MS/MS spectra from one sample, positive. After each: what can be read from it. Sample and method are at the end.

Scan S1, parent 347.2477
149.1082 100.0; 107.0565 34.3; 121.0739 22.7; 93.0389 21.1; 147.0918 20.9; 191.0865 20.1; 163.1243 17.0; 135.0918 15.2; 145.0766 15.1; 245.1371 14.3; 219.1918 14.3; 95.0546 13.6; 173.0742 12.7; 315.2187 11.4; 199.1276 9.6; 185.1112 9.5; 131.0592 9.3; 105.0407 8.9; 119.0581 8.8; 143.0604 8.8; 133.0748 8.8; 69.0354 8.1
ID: Fragments with one fitting formula: 147.0918 C9H11N2+, 143.0604 C9H7N2+, 135.0918 C8H11N2+. No formula scored well. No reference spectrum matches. Elutes at 6.3 min.

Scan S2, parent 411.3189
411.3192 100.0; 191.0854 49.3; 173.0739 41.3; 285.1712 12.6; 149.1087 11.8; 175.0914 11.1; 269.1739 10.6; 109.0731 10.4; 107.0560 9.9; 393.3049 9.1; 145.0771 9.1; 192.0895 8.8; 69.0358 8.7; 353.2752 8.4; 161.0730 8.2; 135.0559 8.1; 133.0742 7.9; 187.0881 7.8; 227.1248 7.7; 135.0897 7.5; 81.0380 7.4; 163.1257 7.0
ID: No formula scored well. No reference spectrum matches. Elutes at 6.5 min.

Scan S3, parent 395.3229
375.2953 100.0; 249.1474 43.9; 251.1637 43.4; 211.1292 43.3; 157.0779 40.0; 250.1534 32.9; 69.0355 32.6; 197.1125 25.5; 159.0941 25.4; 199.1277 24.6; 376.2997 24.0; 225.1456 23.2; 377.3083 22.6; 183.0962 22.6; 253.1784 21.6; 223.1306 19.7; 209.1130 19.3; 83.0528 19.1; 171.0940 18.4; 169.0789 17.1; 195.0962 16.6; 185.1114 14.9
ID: No formula scored well. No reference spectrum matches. Elutes at 6.5 min.

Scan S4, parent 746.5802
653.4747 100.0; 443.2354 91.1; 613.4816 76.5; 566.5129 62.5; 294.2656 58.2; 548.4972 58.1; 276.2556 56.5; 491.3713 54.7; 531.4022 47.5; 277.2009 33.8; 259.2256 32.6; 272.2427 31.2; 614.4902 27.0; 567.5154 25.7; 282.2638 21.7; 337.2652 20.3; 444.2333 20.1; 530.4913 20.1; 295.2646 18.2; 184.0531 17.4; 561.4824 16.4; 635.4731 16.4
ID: Precursor loses C6H12O6 to 566.5129. No formula scored well. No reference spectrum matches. Elutes at 6.5 min.

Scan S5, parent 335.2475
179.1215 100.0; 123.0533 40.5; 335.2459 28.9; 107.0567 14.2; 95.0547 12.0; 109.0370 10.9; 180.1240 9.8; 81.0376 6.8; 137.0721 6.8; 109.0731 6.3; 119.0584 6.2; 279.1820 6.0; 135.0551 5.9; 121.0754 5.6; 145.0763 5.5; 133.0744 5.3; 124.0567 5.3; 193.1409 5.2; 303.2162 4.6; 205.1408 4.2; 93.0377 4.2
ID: Fragments with one fitting formula: 145.0763 C9H9N2+, 121.0754 C7H9N2+. No formula scored well. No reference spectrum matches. Elutes at 6.5 min.

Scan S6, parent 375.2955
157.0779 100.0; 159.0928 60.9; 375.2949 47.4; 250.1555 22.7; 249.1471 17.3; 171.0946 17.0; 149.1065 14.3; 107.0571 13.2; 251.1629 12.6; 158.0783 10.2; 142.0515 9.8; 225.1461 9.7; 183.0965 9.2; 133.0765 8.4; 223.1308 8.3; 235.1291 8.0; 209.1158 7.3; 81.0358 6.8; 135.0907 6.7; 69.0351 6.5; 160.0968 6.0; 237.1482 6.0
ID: Fragments with one fitting formula: 149.1065 C9H13N2+, 133.0765 C8H9N2+. No formula scored well. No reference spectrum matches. Elutes at 6.6 min.

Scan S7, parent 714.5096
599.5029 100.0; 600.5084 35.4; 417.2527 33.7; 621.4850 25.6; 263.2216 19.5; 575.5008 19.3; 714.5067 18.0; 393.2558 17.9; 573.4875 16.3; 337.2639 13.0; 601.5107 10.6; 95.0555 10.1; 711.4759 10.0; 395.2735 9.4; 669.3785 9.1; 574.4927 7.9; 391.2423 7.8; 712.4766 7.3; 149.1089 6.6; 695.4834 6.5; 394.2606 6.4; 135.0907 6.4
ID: Likely formula C39H72NO8P ([M+H]+, ion C39H73NO8P+). Elutes at 6.7 min.
Peak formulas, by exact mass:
- m/z 263.2216 C14H31O4+
- m/z 391.2423 C30H31+
- m/z 393.2558 C23H38O3P+
- m/z 573.4875 C37H65O4+
- m/z 575.5008 C37H67O4+
- m/z 621.4850 C34H70O7P+ (C5H3NO lost)
- m/z 714.5067 C39H73NO8P+ (precursor)

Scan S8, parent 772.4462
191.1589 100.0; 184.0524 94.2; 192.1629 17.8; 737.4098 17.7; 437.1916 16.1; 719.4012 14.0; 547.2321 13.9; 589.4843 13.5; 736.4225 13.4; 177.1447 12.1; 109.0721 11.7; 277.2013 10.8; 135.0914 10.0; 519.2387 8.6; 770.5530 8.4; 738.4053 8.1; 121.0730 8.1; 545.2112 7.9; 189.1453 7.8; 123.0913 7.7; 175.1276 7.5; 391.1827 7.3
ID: Precursor loses H2O + NH3 to 737.4098, 2 H2O to 736.4225. Fragments with one fitting formula: 135.0914 C8H11N2+, 123.0913 C7H11N2+. No formula scored well. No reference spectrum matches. Elutes at 6.8 min.

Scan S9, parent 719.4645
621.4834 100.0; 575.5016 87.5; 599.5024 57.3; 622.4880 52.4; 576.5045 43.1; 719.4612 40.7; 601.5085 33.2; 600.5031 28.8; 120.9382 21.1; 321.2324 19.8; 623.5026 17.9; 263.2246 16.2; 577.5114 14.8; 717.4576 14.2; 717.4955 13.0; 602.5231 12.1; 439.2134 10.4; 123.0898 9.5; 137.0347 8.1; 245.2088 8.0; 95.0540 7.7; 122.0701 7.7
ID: Composition C39H69NaO8P+; not identified further. This scan alone may not settle the call. Elutes at 6.8 min.

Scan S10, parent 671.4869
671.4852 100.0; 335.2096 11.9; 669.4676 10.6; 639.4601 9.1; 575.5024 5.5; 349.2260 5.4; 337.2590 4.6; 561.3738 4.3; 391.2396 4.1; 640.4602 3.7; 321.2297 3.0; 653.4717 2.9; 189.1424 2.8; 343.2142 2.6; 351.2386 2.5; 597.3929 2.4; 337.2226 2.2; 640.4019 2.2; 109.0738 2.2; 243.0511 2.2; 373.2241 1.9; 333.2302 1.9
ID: Tentative composition C39H68NaO7+. The call may need more than this one scan. Elutes at 6.9 min.

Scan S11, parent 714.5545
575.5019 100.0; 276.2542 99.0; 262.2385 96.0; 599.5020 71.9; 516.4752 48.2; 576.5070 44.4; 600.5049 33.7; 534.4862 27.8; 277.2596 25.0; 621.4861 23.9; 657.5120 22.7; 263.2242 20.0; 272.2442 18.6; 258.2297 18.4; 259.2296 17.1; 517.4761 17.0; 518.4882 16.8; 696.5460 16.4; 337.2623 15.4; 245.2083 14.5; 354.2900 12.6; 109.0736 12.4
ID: Tentatively the lipid HexCer 34:2;O3 (C40H75NO9, [M+H]+). Elutes at 6.9 min.
Peak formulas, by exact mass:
- m/z 259.2296 C18H29N+•
- m/z 262.2385 C14H32NO3+
- m/z 263.2242 C17H29NO+•
- m/z 276.2542 C15H34NO3+
- m/z 337.2623 C20H35NO3+•
- m/z 354.2900 C25H38O+•
- m/z 534.4862 C34H64NO3+
- m/z 575.5019 C37H67O4+
- m/z 599.5020 C39H67O4+

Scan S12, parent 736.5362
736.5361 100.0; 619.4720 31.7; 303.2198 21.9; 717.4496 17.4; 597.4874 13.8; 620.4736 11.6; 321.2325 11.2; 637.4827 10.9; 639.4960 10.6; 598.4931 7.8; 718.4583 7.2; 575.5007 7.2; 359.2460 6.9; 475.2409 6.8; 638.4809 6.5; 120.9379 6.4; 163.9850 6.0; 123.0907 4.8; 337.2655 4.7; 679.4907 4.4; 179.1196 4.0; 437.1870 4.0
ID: Tentatively the lipid HexCer 34:2;O3 (C40H75NO9, [M+Na]+). This ion alone may not settle the call. Elutes at 6.9 min.
Peak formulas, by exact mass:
- m/z 303.2198 C19H29NO2+•
- m/z 359.2460 C22H33NO3+•
- m/z 736.5361 C40H75NNaO9+ (precursor)

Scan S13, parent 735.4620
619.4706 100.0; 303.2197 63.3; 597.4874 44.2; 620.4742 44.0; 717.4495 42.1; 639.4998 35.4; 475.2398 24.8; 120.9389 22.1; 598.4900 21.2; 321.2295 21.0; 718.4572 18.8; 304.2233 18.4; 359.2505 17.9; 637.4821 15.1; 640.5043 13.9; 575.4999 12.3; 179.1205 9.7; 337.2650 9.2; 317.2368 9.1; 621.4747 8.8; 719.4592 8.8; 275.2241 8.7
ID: Tentative composition C39H69NaO9P+. This scan alone may not settle the call. Elutes at 6.9 min.

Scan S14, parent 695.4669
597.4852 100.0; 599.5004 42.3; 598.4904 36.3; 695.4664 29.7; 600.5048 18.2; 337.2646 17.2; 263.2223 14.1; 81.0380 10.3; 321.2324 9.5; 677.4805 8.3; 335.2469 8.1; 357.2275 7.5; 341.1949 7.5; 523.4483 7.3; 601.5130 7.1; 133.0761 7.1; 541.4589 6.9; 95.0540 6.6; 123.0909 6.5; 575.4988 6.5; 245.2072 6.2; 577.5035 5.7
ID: Likely the lipid PA 34:2 (C37H69O8P, [M+Na]+). This scan alone may not settle the call. Elutes at 7.0 min.
Peak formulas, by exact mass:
- m/z 263.2223 C14H31O4+
- m/z 575.4988 C35H68NaO4+
- m/z 597.4852 C37H66NaO4+ (H3PO4 lost)
- m/z 599.5004 C37H68NaO4+ (HO4P lost)
- m/z 695.4664 C37H69NaO8P+ (precursor)

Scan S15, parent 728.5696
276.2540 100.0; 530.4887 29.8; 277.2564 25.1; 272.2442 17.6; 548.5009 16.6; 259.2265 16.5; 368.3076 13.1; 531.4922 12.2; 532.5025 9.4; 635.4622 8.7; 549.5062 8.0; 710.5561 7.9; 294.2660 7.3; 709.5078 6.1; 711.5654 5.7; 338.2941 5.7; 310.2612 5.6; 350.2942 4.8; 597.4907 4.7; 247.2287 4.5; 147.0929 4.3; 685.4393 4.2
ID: Likely the lipid HexCer 35:2;O3 (C41H77NO9, [M+H]+). This scan alone may not settle the call. Elutes at 7.1 min.
Peak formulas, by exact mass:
- m/z 259.2265 C15H31O3+
- m/z 276.2540 C15H34NO3+
- m/z 368.3076 C26H40O+•
- m/z 548.5009 C35H66NO3+
- m/z 597.4907 C39H65O4+
- m/z 710.5561 C41H76NO8+ (H2O lost)

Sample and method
Organism: Clitocybe Gray Group
Mass spectrometer: impact HD
Extract: methanol
Material: mushroom fruiting body tissue
Setting: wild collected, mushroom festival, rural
Title: Mount Pisgah Mushrooms 2019 Samples
Repository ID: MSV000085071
